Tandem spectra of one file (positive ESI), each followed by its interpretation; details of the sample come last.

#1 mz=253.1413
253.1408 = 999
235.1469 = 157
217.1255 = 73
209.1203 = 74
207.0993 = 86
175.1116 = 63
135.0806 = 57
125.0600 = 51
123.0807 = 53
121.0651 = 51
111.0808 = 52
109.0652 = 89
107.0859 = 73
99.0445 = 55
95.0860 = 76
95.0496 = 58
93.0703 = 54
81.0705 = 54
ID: Best ion formula, uncertain: C12H22NaO4+. The call may need more than this one scan. Retention time: 2.6 min.
Peaks:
- 81.0705 C6H9+ loss of C6H13NaO4
- 93.0703 C7H9+ loss of C5H13NaO4
- 95.0496 C6H7O+ loss of C6H15NaO3
- 95.0860 C7H11+ loss of C5H11NaO4
- 99.0445 C5H7O2+ loss of C7H15NaO2
- 107.0859 C8H11+ loss of C4H11NaO4
- 109.0652 C7H9O+ loss of C5H13NaO3
- 111.0808 C7H11O+ loss of C5H11NaO3
- 121.0651 C8H9O+ loss of C4H13NaO3
- 123.0807 C8H11O+ loss of C4H11NaO3
- 125.0600 C7H9O2+ loss of C5H13NaO2
- 135.0806 C9H11O+ loss of C3H11NaO3
- 175.1116 C12H15O+ loss of H7NaO3
- 207.0993 C10H16NaO3+ loss of C2H6O
- 253.1408 precursor

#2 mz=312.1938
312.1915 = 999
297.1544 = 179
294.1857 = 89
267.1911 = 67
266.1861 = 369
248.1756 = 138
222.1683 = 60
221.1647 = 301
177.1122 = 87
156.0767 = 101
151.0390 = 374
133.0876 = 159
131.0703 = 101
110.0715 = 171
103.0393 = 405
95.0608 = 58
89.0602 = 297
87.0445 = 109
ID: Likely formula C15H25N3O4 ([M+H]+, ion C15H26N3O4+). Class: Carboxylic acids and derivatives. Retention time: 1.8 min.
Peaks:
- 87.0445 C4H7O2+
- 95.0608 C5H7N2+
- 103.0393 C4H7O3+
- 110.0715 C5H8N3+
- 131.0703 C6H11O3+ loss of C9H15N3O
- 151.0390 C8H7O3+ loss of C7H19N3O
- 156.0767 C6H10N3O2+ loss of C9H16O2
- 221.1647 C13H21N2O+ loss of C2H5NO3
- 248.1756 C14H22N3O+ loss of CH2O2 + H2O
- 266.1861 C14H24N3O2+ loss of CH2O2
- 312.1915 precursor

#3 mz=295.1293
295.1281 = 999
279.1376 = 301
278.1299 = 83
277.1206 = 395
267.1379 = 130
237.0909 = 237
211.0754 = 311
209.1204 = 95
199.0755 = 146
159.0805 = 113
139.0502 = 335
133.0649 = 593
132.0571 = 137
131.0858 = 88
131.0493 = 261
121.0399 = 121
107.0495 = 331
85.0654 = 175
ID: Best ion formula, uncertain: C14H19N2O5+. Retention time: 2.3 min.
Peaks:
- 85.0654 C5H9O+
- 107.0495 C7H7O+ loss of C7H12N2O4
- 121.0399 C6H5N2O+ loss of C8H14O4
- 131.0493 C9H7O+ loss of C5H12N2O4
- 131.0858 C10H11+ loss of C4H8N2O5
- 132.0571 C9H8O+•
- 133.0649 C9H9O+ loss of C5H10N2O4
- 139.0502 C6H7N2O2+ loss of C8H12O3
- 159.0805 C11H11O+ loss of C3H8N2O4
- 199.0755 C13H11O2+ loss of CH8N2O3
- 295.1281 precursor

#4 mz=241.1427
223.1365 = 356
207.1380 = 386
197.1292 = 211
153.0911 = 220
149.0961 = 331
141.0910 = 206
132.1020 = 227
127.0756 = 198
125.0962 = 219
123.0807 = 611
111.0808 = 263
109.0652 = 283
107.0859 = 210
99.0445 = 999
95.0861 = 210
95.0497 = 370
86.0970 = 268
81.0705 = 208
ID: Mass differences fit C6H10O4 to 95.0861. By mass alone: 149.0961 C10H13O+, 141.0910 C8H13O2+, 132.1020 C6H14NO2+, 127.0756 C7H11O2+, 125.0962 C8H13O+, 123.0807 C8H11O+, 111.0808 C7H11O+, 109.0652 C7H9O+, 107.0859 C8H11+, 99.0445 C5H7O2+, 95.0861 C7H11+, 95.0497 C6H7O+, 86.0970 C5H12N+, 81.0705 C6H9+. Possible markers: 86.0970 (leucine or isoleucine immonium). Retention time: 2.2 min.

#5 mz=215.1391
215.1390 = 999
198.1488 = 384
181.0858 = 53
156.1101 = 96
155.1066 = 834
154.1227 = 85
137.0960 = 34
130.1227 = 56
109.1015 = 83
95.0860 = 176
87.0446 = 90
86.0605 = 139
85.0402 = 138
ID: Tentatively Dethiobiotin, CC1NC(=O)NC1CCCCCC(=O)O (C10H18N2O3, [M+H]+). Retention time: 2.1 min.
Peaks:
- 85.0402 C3H5N2O+ loss of C7H14O2
- 86.0605 C4H8NO+ loss of C6H11NO2
- 87.0446 C4H7O2+ loss of C6H12N2O
- 95.0860 C7H11+ loss of C3H8N2O3
- 109.1015 C8H13+ loss of C2H6N2O3
- 130.1227 C7H16NO+ loss of C3H3NO2
- 137.0960 C9H13O+ loss of CH6N2O2
- 154.1227 C9H16NO+ loss of CH3NO2
- 155.1066 C9H15O2+ loss of CH4N2O
- 215.1390 precursor
Ranked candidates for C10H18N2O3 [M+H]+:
- Dethiobiotin, CC1NC(=O)NC1CCCCCC(=O)O (61%)
- none of these (39%)

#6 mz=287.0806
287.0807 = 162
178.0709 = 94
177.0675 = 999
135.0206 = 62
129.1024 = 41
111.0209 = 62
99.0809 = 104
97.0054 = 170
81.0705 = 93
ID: Tentatively CCC1(COP(C)(=O)OC)COP(C)(=O)OC1 or a related isomer (C9H20O6P2, [M+H]+). Retention time: 2.0 min.
Peaks:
- 81.0705 C6H9+
- 97.0054 CH6O3P+ loss of C8H15O3P
- 99.0809 C6H11O+ loss of C3H10O5P2
- 111.0209 C2H8O3P+ loss of C7H13O3P
- 135.0206 C4H8O3P+ loss of C5H13O3P
- 177.0675 C7H14O3P+ loss of C2H7O3P
- 287.0807 precursor
Ranked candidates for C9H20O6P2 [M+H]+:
- CCC1(COP(C)(=O)OC)COP(C)(=O)OC1 (38%)
- COP1(=O)OC(C)(P(=O)(OC)OC)CC1(C)C (6%)
- none of these (56%)

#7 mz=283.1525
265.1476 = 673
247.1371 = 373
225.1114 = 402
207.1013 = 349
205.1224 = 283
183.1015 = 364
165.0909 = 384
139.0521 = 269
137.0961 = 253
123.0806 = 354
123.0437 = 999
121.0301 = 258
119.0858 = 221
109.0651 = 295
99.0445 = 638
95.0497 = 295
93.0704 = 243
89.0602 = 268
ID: By mass alone: 137.0961 C9H13O+, 123.0806 C8H11O+, 119.0858 C9H11+, 109.0651 C7H9O+, 99.0445 C5H7O2+, 93.0704 C7H9+, 89.0602 C4H9O2+. Possible markers: 89.0602 (polyethylene glycol unit). Retention time: 2.5 min.

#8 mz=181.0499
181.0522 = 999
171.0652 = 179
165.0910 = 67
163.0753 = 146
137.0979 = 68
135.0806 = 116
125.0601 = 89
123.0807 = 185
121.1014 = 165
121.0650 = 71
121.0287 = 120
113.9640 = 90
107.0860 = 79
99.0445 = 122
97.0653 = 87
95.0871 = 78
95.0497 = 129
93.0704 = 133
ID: Mass differences fit C2H4O2 to 121.0287, C3H2O3 to 95.0497. By mass alone: 125.0601 C7H9O2+, 121.0650 C8H9O+, 99.0445 C5H7O2+, 95.0497 C6H7O+, 93.0704 C7H9+. Retention time: 2.2 min.

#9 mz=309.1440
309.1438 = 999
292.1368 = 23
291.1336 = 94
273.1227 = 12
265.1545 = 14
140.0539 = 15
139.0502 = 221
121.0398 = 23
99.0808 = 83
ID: Best ion formula, uncertain: C15H21N2O5+. A better scan would help confirm this. Retention time: 2.7 min.
Peaks:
- 99.0808 C6H11O+
- 121.0398 C6H5N2O+ loss of C9H16O4
- 139.0502 C6H7N2O2+ loss of C9H14O3
- 265.1545 C14H21N2O3+ loss of CO2
- 273.1227 C15H17N2O3+ loss of 2 H2O
- 291.1336 C15H19N2O4+ loss of H2O
- 309.1438 precursor

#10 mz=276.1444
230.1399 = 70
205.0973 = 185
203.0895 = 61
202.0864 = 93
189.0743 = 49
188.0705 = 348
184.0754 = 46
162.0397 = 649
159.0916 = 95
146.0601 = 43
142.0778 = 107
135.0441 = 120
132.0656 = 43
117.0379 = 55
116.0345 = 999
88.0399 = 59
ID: Best ion formula, uncertain: C12H22NO6+. Retention time: 1.9 min.
Peaks:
- 88.0399 C3H6NO2+ loss of C9H16O4
- 116.0345 C4H6NO3+ loss of C8H16O3
- 132.0656 C5H10NO3+ loss of C7H12O3
- 135.0441 C8H7O2+ loss of C4H15NO4
- 142.0778 C11H10+•
- 146.0601 C9H8NO+ loss of C3H14O5
- 162.0397 C5H8NO5+ loss of C7H14O
- 188.0705 C11H10NO2+ loss of CH12O4
- 230.1399 C11H20NO4+ loss of CH2O2

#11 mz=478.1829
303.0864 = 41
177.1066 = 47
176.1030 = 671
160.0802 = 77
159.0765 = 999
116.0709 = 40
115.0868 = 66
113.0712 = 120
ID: Formula candidates: C23H32N3O4S2+ 0.36. By mass alone: 159.0765 C6H11N2O3+, 115.0868 C5H11N2O+, 113.0712 C5H9N2O+. Retention time: 1.7 min.

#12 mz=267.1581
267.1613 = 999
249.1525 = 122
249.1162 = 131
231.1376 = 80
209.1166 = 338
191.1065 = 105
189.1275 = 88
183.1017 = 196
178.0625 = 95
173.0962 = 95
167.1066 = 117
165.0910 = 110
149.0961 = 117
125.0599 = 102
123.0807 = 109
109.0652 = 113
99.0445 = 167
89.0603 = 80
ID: Formula candidates: C15H23O4+ 0.32. Mass differences fit 2 H2O to 231.1376. By mass alone: 149.0961 C10H13O+, 125.0599 C7H9O2+, 123.0807 C8H11O+, 109.0652 C7H9O+, 99.0445 C5H7O2+, 89.0603 C4H9O2+. Possible markers: 89.0603 (polyethylene glycol unit). Retention time: 2.2 min.

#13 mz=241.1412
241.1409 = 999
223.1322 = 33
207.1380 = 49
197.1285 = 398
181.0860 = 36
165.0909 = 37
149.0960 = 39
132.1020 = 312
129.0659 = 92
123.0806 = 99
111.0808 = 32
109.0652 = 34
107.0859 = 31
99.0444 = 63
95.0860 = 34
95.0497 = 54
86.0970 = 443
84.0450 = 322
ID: By mass alone: 132.1020 C6H14NO2+, 86.0970 C5H12N+. Possible markers: 86.0970 (leucine or isoleucine immonium). Retention time: 2.1 min.

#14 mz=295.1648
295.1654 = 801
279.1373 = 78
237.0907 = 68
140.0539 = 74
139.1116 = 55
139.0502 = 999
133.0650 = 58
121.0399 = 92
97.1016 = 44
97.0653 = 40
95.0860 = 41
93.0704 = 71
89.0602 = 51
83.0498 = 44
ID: Best ion formula, uncertain: C15H23N2O4+. A better scan would help confirm this. Retention time: 2.6 min.
Peaks:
- 83.0498 C5H7O+
- 93.0704 C7H9+
- 95.0860 C7H11+
- 97.0653 C6H9O+ loss of C9H14N2O3
- 97.1016 C7H13+ loss of C8H10N2O4
- 121.0399 C6H5N2O+ loss of C9H18O3
- 133.0650 C9H9O+ loss of C6H14N2O3
- 139.0502 C6H7N2O2+ loss of C9H16O2
- 139.1116 C9H15O+ loss of C6H8N2O3
- 295.1654 precursor

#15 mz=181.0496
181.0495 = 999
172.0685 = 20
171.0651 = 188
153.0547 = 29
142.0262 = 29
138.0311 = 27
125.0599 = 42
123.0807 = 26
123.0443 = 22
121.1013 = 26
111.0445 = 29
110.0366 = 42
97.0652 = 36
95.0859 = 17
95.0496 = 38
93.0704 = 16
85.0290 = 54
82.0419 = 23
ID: Tentatively Syringic acid, COc1cc(C(=O)O)cc(OC)c1O (C9H10O5, [M+H-H2O]+). Retention time: 2.6 min.
Peaks:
- 85.0290 C4H5O2+ loss of C5H4O2
- 93.0704 C7H9+ loss of C2O4
- 95.0496 C6H7O+ loss of C3H2O3
- 97.0652 C6H9O+ loss of C3O3
- 110.0366 C6H6O2+•
- 111.0445 C6H7O2+ loss of C3H2O2
- 123.0443 C7H7O2+ loss of C2H2O2
- 125.0599 C7H9O2+ loss of C2O2
- 138.0311 C7H6O3+•
- 142.0262 C6H6O4+•
- 153.0547 C8H9O3+ loss of CO
- 181.0495 precursor
Ranked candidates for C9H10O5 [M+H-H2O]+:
- Syringic acid, COc1cc(C(=O)O)cc(OC)c1O (57%)
- 3-Hydroxy-4,5-dimethoxybenzoic acid, COc1cc(C(=O)O)cc(O)c1OC (4%)
- none of these (39%)

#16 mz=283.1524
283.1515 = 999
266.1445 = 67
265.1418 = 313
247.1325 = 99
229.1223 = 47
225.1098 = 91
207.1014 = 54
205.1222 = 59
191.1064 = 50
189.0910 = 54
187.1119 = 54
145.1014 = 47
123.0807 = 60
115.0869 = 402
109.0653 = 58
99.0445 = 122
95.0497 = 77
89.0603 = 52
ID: Likely formula C13H24O5 ([M+Na]+, ion C13H24NaO5+). A better scan would help confirm this. Retention time: 2.3 min.
Peaks:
- 89.0603 C4H9O2+ loss of C9H15NaO3
- 95.0497 C6H7O+ loss of C7H17NaO4
- 99.0445 C5H7O2+ loss of C8H17NaO3
- 109.0653 C7H9O+ loss of C6H15NaO4
- 123.0807 C8H11O+ loss of C5H13NaO4
- 145.1014 C11H13+ loss of C2H11NaO5
- 187.1119 C13H15O+ loss of H9NaO4
- 191.1064 C12H15O2+ loss of CH9NaO3
- 205.1222 C13H17O2+ loss of H7NaO3
- 225.1098 C10H18NaO4+ loss of C3H6O
- 265.1418 C13H22NaO4+ loss of H2O
- 283.1515 precursor

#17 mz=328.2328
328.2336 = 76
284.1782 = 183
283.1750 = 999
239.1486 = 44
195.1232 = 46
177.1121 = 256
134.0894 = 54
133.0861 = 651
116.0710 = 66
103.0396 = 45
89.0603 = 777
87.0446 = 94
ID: Tentatively CCOCCOCCOCCOCCOCCOCCO (C14H30O7, [M+NH4]+). Class: Organooxygen compounds. Retention time: 1.9 min.
Peaks:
- 87.0446 C4H7O2+
- 89.0603 C4H9O2+
- 103.0396 C4H7O3+
- 133.0861 C6H13O3+ loss of C8H21NO4
- 177.1121 C8H17O4+ loss of C6H17NO3
- 195.1232 C8H19O5+ loss of C6H15NO2
- 239.1486 C10H23O6+ loss of C4H11NO
- 283.1750 C12H27O7+ loss of C2H7N
- 328.2336 precursor
Ranked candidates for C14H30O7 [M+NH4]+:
- CCOCCOCCOCCOCCOCCOCCO (61%)
- none of these (39%)

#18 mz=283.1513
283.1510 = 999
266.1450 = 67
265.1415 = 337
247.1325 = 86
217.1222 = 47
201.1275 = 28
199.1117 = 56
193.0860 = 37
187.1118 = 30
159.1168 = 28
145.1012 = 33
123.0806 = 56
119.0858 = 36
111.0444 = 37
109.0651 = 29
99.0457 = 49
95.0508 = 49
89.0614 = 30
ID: Likely formula C13H24O5 ([M+Na]+, ion C13H24NaO5+). A better scan would help confirm this. Retention time: 2.2 min.
Peaks:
- 109.0651 C7H9O+ loss of C6H15NaO4
- 111.0444 C6H7O2+ loss of C7H17NaO3
- 119.0858 C9H11+ loss of C4H13NaO5
- 123.0806 C8H11O+ loss of C5H13NaO4
- 145.1012 C11H13+ loss of C2H11NaO5
- 159.1168 C12H15+ loss of CH9NaO5
- 187.1118 C13H15O+ loss of H9NaO4
- 265.1415 C13H22NaO4+ loss of H2O
- 283.1510 precursor

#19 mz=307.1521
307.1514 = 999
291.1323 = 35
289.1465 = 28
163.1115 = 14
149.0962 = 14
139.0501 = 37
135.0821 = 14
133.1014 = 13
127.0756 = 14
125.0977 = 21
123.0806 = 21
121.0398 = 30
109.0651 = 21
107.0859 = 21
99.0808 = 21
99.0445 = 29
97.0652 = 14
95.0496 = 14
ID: Likely formula C15H24O5 ([M+Na]+, ion C15H24NaO5+). Retention time: 2.8 min.
Peaks:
- 95.0496 C6H7O+
- 97.0652 C6H9O+
- 99.0445 C5H7O2+
- 99.0808 C6H11O+
- 107.0859 C8H11+
- 109.0651 C7H9O+ loss of C8H15NaO4
- 123.0806 C8H11O+ loss of C7H13NaO4
- 127.0756 C7H11O2+ loss of C8H13NaO3
- 133.1014 C10H13+ loss of C5H11NaO5
- 149.0962 C10H13O+ loss of C5H11NaO4
- 163.1115 C11H15O+ loss of C4H9NaO4
- 307.1514 precursor

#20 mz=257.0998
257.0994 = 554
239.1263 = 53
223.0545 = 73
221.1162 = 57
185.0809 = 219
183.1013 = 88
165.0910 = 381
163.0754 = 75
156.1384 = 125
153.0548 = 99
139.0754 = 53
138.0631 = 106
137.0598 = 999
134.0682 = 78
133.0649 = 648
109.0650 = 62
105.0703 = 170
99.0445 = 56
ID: By mass alone: 105.0703 C8H9+, 99.0445 C5H7O2+. Retention time: 2.0 min.

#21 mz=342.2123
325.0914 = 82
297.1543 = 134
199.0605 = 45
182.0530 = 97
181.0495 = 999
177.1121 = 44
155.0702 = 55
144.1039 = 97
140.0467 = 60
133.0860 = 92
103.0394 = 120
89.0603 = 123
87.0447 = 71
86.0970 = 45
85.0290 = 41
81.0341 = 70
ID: Best ion formula, uncertain: C14H32NO8+. Retention time: 1.8 min.
Peaks:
- 81.0341 C5H5O+
- 85.0290 C4H5O2+
- 87.0447 C4H7O2+
- 89.0603 C4H9O2+
- 103.0394 C4H7O3+
- 133.0860 C6H13O3+
- 155.0702 C8H11O3+ loss of C6H21NO5
- 177.1121 C8H17O4+ loss of C6H15NO4
- 181.0495 C9H9O4+ loss of C5H23NO4
- 297.1543 C12H25O8+ loss of C2H7N

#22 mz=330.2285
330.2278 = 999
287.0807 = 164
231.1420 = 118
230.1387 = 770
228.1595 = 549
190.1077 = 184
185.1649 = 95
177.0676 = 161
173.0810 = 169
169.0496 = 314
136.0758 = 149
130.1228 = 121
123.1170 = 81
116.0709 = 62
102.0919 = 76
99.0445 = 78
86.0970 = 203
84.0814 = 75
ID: Likely formula C17H31NO5 ([M+H]+, ion C17H32NO5+). A better scan would help confirm this. Retention time: 2.1 min.
Peaks:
- 84.0814 C5H10N+
- 86.0970 C5H12N+
- 99.0445 C5H7O2+
- 102.0919 C5H12NO+
- 116.0709 C5H10NO2+
- 123.1170 C9H15+
- 130.1228 C7H16NO+
- 136.0758 C8H10NO+ loss of C9H22O4
- 169.0496 C8H9O4+ loss of C9H23NO
- 173.0810 C8H13O4+ loss of C9H19NO
- 190.1077 C8H16NO4+ loss of C9H16O
- 228.1595 C12H22NO3+ loss of C5H10O2
- 230.1387 C11H20NO4+ loss of C6H12O
- 330.2278 precursor
Ranked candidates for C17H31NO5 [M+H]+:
- COCCN1C(C)(C)CC(OC(=O)CCCC(=O)O)CC1(C)C (in silico) (6%)
- COCCN1C(C)(C)CC(OC(=O)CCC(=O)OC)CC1(C)C (in silico) (5%)
- none of these (89%)

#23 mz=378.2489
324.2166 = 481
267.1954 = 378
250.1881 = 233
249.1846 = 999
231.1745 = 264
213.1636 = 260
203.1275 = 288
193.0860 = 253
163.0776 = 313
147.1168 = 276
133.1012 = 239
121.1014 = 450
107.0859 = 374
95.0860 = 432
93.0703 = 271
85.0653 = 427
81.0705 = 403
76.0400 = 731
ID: Likely formula C18H35NO7 ([M+H]+, ion C18H36NO7+). Class: Carboxylic acids and derivatives. Retention time: 2.4 min.
Peaks:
- 76.0400 C2H6NO2+
- 81.0705 C6H9+
- 85.0653 C5H9O+
- 93.0703 C7H9+
- 95.0860 C7H11+
- 107.0859 C8H11+
- 121.1014 C9H13+
- 133.1012 C10H13+
- 147.1168 C11H15+
- 193.0860 C11H13O3+ loss of C7H23NO4
- 203.1275 C10H19O4+ loss of C8H17NO3
- 213.1636 C16H21+ loss of C2H15NO7
- 231.1745 C16H23O+ loss of C2H13NO6
- 249.1846 C16H25O2+ loss of C2H11NO5
- 267.1954 C16H27O3+ loss of C2H9NO4
- 324.2166 C18H30NO4+ loss of 3 H2O

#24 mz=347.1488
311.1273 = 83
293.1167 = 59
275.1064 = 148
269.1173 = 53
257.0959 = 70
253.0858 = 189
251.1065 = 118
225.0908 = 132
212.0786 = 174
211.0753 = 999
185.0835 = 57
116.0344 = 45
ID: Tentatively Oc1ccc2cc1-c1cc(ccc1O)CC(O)C(O)CC(O)C(O)C2 or a related isomer (C19H22O6, [M+H]+). Retention time: 2.1 min.
Peaks:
- 211.0753 C14H11O2+ loss of C5H12O4
- 225.0908 C15H13O2+ loss of C4H10O4
- 251.1065 C17H15O2+ loss of C2H8O4
- 253.0858 C16H13O3+ loss of C3H10O3
- 257.0959 C19H13O+ loss of H10O5
- 269.1173 C17H17O3+ loss of C2H6O3
- 275.1064 C19H15O2+ loss of H8O4
- 293.1167 C19H17O3+ loss of 3 H2O
- 311.1273 C19H19O4+ loss of 2 H2O
Ranked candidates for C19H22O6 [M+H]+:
- Oc1ccc2cc1-c1cc(ccc1O)CC(O)C(O)CC(O)C(O)C2 (35%)
- Oc1ccc2cc1-c1cc(ccc1O)CC(O)C(O)C(O)CC(O)C2 (11%)
- none of these (54%)

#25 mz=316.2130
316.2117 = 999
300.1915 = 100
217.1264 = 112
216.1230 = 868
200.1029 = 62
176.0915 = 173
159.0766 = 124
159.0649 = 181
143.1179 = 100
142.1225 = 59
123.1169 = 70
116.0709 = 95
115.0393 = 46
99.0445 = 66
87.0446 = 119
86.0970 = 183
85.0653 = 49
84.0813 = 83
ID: Likely formula C16H29NO5 ([M+H]+, ion C16H30NO5+). Retention time: 1.7 min.
Peaks:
- 84.0813 C5H10N+
- 85.0653 C5H9O+
- 86.0970 C5H12N+
- 87.0446 C4H7O2+
- 99.0445 C5H7O2+
- 115.0393 C5H7O3+
- 116.0709 C5H10NO2+
- 123.1169 C9H15+ loss of C7H15NO5
- 142.1225 C8H16NO+ loss of C8H14O4
- 159.0649 C7H11O4+ loss of C9H19NO
- 176.0915 C7H14NO4+ loss of C9H16O
- 216.1230 C10H18NO4+ loss of C6H12O
- 316.2117 precursor

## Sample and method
Listed for the study as a whole: Homo sapiens, environmental samples
Mass spectrometer: Orbitrap (Q-Exactive)
Study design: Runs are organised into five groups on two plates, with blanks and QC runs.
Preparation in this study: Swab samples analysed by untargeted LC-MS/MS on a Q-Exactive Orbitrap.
Material: swab
